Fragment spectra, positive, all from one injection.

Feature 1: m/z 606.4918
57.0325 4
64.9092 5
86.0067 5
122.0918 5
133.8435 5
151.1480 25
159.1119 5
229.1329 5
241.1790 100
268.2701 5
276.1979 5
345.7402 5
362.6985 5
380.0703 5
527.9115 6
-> Small ions: 151.1480 C11H19+. Candidate ion formulas, none certain: C33H68NO8+, score 0.19. RT = 11.2 min

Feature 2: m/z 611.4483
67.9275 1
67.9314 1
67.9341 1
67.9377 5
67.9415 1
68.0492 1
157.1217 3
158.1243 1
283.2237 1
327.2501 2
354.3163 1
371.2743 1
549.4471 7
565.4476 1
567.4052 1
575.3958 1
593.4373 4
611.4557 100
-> Mass differences fit H2O to 593.4373. Small ions: 157.1217 C9H17O2+, 68.0492 C4H6N+. RT = 11.2 min

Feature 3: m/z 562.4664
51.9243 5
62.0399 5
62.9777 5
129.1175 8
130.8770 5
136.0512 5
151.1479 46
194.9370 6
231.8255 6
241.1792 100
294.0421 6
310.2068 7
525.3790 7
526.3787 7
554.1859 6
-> C31H64NO7+; most likely C31H60O7 as [M+NH4]+. No structure assigned. A better scan would help confirm this. RT = 11.3 min.
Peak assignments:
  m/z 151.1479 C11H19+
  m/z 241.1792 C14H25O3+

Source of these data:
Source given for the study: environmental samples
MS platform: Q Exactive
Sample: material: deep seawater dissolved organic matter; setting: GOSHIP cruise, Pacific, deep water (>500 m)
Project: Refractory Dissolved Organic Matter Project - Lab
Tags: dissolved organic matter
